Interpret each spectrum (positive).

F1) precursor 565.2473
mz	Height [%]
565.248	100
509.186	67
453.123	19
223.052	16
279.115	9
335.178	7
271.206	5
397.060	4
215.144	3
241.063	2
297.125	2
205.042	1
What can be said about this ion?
Best ion formula, uncertain: C29H43O7P2+. (p = 0.58). RT 4.7 min.
Fragment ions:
223.052: C11H12O3P+
271.206: C19H27O+
397.060: C17H19O7P2+
453.123: C21H27O7P2+
509.186: C25H35O7P2+ loss of C4H8
565.248: C29H43O7P2+ precursor

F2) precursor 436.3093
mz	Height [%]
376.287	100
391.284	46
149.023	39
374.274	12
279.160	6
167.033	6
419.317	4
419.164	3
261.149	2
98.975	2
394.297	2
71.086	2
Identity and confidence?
Losses from the precursor: C2H4O2 to 376.287. Tentative formulas, best first: C25H42NO5+ 0.16. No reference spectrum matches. RT 4.5 min.

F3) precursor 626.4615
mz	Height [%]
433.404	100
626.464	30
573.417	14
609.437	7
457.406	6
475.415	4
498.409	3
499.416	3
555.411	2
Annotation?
Likely formula C35H60O8 ([M+NH4]+, ion C35H64NO8+). (p = 0.82). RT 4.6 min.
Fragment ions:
433.404: C29H53O2+
457.406: C31H53O2+
573.417: C35H57O6+ loss of 2 H2O + NH3
609.437: C35H61O8+ loss of NH3
626.464: C35H64NO8+ precursor
Structure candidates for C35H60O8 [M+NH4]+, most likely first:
CCCCCCCCCCCCCCCCCCCCCCCc1cc(O)cc(OC2OC(C(=O)O)C(O)C(O)C2O)c1 (in silico) (14%)
CCCCCCCCCCCCCCCCCCCCCc1cc(OC)c(C)c(OC2OC(C(=O)O)C(O)C(O)C2O)c1 (in silico) (3%)
not listed (83%)

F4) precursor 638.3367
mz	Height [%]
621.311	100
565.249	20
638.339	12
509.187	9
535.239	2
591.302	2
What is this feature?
Best ion formula, uncertain: C33H54NO7P2+. (p = 0.59). RT 4.9 min.
Fragment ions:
509.187: C25H35O7P2+
565.249: C29H43O7P2+ loss of C4H11N
621.311: C33H51O7P2+ loss of NH3
638.339: C33H54NO7P2+ precursor
Structure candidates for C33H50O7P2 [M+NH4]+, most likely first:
CC(C)(C)c1ccc(OP2OCC3(CO2)COP(=O)(Oc2ccc(C(C)(C)C)cc2C(C)(C)C)OC3)c(C(C)(C)C)c1 (39%)
not listed (61%)

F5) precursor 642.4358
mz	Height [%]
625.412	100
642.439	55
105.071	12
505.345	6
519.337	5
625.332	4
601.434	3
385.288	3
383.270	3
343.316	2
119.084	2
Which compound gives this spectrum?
Best ion formula, uncertain: C38H60NO7+. (p = 0.51). RT 5.0 min.
Fragment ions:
105.071: C8H9+
519.337: C30H47O7+
625.412: C38H57O7+ loss of NH3
642.439: C38H60NO7+ precursor
Structure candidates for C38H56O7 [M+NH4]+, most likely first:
CCCCCCCCCCCCCCCC(=O)OCC(O)C1OC(c2ccc(C)cc2)OC2COC(c3ccc(C)cc3)OC21 (in silico) (10%)
not listed (90%)

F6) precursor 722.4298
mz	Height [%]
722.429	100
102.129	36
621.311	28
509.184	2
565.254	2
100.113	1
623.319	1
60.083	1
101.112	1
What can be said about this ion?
Fragments with one fitting formula: 102.129 C6H16N+. Tentative formulas, best first: C35H64NO14+ 0.11. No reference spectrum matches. RT 4.8 min.

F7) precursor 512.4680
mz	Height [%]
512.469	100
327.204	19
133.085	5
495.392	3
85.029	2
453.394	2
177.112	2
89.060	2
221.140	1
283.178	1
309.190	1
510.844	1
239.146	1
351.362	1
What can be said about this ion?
Best ion formula, uncertain: C31H62NO4+. RT 5.2 min.

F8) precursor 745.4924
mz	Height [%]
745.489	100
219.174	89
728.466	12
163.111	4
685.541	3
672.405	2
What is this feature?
[M+NH4]+ of C44H61N3O6; best candidate, uncertain: CC(C)(C)c1cc(Cn2c(=O)n(Cc3cc(C(C)(C)C)c(O)c(C(C)(C)C)c3)c(=O)n(Cc3cc(C(C)(C)C)c(O)c(C(C)(C)C)c3)c2=O)ccc1O. (p = 0.67). RT 4.1 min.
Fragment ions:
163.111: C11H15O+
219.174: C15H23O+
728.466: C44H62N3O6+ loss of NH3
745.489: C44H65N4O6+ precursor
Structure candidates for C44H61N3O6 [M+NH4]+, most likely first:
CC(C)(C)c1cc(Cn2c(=O)n(Cc3cc(C(C)(C)C)c(O)c(C(C)(C)C)c3)c(=O)n(Cc3cc(C(C)(C)C)c(O)c(C(C)(C)C)c3)c2=O)ccc1O (67%)
not listed (33%)

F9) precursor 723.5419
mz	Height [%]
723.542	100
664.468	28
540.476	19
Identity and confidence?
A weak lead: SM 34:2;O2, C39H77N2O6P, [M+Na]+. (p = 0.55). RT 5.2 min.
Fragment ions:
664.468: C36H68NNaO6P+ loss of C3H9N
723.542: C39H77N2NaO6P+ precursor

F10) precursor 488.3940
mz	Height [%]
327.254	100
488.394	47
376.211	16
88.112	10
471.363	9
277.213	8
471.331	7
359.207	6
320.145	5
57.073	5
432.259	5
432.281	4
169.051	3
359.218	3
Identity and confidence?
Likely formula C27H50O6 ([M+NH4]+, ion C27H54NO6+). Likely class: Glycerolipids. (p = 0.76). RT 5.0 min.
Fragment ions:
327.254: C19H35O4+
488.394: C27H54NO6+ precursor

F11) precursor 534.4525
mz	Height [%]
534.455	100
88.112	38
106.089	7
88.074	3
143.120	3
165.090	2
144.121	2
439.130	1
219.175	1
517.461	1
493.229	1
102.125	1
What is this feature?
Tentative formulas, best first: C33H60NO4+ 0.55. Assuming C33H60NO4+: assigned ions: 165.090 C10H13O2+, 88.112 C5H14N+. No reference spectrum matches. RT 5.3 min.

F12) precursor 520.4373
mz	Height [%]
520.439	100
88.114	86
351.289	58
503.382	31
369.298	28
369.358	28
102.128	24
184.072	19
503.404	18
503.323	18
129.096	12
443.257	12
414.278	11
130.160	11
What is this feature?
Fragments with one fitting formula: 130.160 C8H20N+, 102.128 C6H16N+. Formula: undetermined. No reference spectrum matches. RT 5.2 min.

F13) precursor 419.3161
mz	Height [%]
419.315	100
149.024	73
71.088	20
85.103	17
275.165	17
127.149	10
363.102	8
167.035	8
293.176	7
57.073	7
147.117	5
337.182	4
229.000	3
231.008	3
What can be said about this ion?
Fragments with one fitting formula: 127.149 C9H19+. Tentative formulas, best first: C26H43O4+ 0.37. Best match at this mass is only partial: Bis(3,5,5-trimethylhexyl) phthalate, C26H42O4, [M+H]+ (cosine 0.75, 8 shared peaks). RT 4.7 min.

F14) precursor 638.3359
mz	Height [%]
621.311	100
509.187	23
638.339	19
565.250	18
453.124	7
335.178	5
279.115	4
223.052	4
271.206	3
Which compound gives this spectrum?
Best ion formula, uncertain: C33H54NO7P2+. (p = 0.59). RT 4.6 min.
Fragment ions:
453.124: C21H27O7P2+
509.187: C25H35O7P2+
565.250: C29H43O7P2+ loss of C4H11N
621.311: C33H51O7P2+ loss of NH3
638.339: C33H54NO7P2+ precursor
Structure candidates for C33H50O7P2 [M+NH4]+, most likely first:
CC(C)(C)c1ccc(OP2OCC3(CO2)COP(=O)(Oc2ccc(C(C)(C)C)cc2C(C)(C)C)OC3)c(C(C)(C)C)c1 (39%)
not listed (61%)

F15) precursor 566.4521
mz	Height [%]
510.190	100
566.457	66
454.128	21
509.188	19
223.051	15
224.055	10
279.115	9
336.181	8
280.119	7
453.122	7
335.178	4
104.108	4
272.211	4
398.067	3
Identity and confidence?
Best ion formula, uncertain: C30H65NO6P+. RT 4.7 min.

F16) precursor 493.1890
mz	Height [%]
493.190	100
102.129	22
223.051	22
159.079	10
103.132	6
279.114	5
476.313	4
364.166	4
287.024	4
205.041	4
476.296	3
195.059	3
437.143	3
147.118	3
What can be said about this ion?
Fragments with one fitting formula: 147.118 C11H15+, 102.129 C6H16N+. Formula: undetermined. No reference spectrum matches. RT 4.6 min.

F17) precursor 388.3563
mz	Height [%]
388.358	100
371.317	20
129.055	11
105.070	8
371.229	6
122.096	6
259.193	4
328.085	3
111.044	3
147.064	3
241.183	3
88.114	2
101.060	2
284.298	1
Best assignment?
Fragments with one fitting formula: 105.070 C8H9+, 88.114 C5H14N+. Formula: undetermined. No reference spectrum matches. RT 4.8 min.

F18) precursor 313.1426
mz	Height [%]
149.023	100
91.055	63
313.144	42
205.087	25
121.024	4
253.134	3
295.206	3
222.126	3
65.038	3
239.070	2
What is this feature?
[M+H]+ of C19H20O4; probably Benzyl butyl phthalate, CCCCOC(=O)c1ccccc1C(=O)OCc1ccccc1 or a near isomer. Likely class: Benzene and substituted derivatives. (p = 0.81). RT 5.0 min.
Fragment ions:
91.055: C7H7+
149.023: C8H5O3+
205.087: C12H13O3+
313.144: C19H21O4+ precursor
Structure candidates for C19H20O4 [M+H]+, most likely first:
Benzyl butyl phthalate, CCCCOC(=O)c1ccccc1C(=O)OCc1ccccc1 (45%)
not listed (55%)

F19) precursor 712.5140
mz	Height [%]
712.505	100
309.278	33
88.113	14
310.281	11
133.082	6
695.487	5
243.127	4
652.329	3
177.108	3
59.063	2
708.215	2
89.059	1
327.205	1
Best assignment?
Losses from the precursor: NH3 to 695.487. Fragments with one fitting formula: 88.113 C5H14N+. Formula: undetermined. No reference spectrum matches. RT 5.0 min.

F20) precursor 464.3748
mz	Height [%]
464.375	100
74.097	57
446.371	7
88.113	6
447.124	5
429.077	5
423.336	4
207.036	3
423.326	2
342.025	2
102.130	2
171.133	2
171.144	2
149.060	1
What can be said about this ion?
Best ion formula, uncertain: C28H50NO4+. Likely class: Steroids and steroid derivatives. (p = 0.76). RT 5.0 min.
Fragment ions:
74.097: C4H12N+
88.113: C5H14N+
464.375: C28H50NO4+ precursor

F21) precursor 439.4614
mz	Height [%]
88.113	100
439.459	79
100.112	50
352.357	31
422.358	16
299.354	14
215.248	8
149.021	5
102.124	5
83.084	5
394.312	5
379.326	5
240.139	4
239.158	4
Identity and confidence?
The ion is C28H59N2O+. A better scan would help confirm this. (p = 0.92). RT 5.3 min.
Fragment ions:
83.084: C6H11+
88.113: C5H14N+
100.112: C6H14N+
215.248: C13H31N2+
352.357: C23H46NO+ loss of C5H13N
439.459: C28H59N2O+ precursor

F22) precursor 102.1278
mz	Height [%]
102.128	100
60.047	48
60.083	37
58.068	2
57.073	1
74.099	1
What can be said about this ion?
Best ion formula, uncertain: C6H16N+. RT 5.0 min.

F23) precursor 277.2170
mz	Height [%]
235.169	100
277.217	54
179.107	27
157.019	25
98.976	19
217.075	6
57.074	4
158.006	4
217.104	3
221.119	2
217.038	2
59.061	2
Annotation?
Losses from the precursor: C3H6 to 235.169. Tentative formulas, best first: C18H29O2+ 0.18. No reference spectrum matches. RT 5.3 min.

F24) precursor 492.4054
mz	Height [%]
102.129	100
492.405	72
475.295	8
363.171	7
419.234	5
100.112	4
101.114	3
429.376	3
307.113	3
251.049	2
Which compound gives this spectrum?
Best ion formula, uncertain: C30H54NO4+. This spectrum alone may not be enough to confirm it. (p = 0.66). RT 5.4 min.

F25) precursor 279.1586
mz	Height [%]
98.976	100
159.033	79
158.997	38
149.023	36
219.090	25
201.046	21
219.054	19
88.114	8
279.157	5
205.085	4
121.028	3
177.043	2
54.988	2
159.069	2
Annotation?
Likely calcium adduct ion: CaC10H27N2O4+. (p = 0.73). RT 5.3 min.

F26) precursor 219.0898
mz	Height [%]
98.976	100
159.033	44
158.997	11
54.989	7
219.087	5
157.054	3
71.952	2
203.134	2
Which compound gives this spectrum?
Reads as metal adduct ion. (p = 0.71). RT 5.0 min.

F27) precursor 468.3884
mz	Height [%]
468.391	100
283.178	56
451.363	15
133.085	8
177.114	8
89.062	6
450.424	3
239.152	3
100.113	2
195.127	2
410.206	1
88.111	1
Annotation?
Tentatively Hexaethylene glycol monododecyl ether, CCCCCCCCCCCCOCCOCCOCCOCCOCCOCCO or a related isomer (C24H50O7, [M+NH4]+). Likely class: Organooxygen compounds. (p = 0.51). RT 5.2 min.
Fragment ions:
283.178: C12H27O7+
451.363: C24H51O7+ loss of NH3
468.391: C24H54NO7+ precursor
Structure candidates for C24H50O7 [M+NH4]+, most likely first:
Hexaethylene glycol monododecyl ether, CCCCCCCCCCCCOCCOCCOCCOCCOCCOCCO (27%)
CCCCCCCCCCC(C)OCCOCCOCCOCCOCCOCCO (in silico) (4%)
CCCCCCCC(CCCC)OCCOCCOCCOCCOCCOCCO (3%)
not listed (66%)

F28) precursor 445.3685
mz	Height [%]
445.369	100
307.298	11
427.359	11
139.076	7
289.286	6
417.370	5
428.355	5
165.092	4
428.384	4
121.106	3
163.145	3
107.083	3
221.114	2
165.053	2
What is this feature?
Best ion formula, uncertain: C29H49O3+. RT 5.0 min.

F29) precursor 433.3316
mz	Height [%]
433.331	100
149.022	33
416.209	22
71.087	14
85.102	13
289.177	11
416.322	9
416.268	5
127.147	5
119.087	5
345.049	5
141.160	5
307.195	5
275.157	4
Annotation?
Likely formula C27H44O4 ([M+H]+, ion C27H45O4+). RT 5.1 min.

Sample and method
Sample origin: Rattus norvegicus
Study design: Plasma metabolomics of rats selected for high or low response to training (HRT, LRT) or high or low intrinsic running capacity (HCR, LCR). Aged rats were trained or left untrained, and young, mature and old animals were compared.
Sample metadata: sex: Male; treatment: untrained control; method: RP LC-QTOF; material: plasma; strain: low capacity runner (LCR); time: 4 week of age
Study: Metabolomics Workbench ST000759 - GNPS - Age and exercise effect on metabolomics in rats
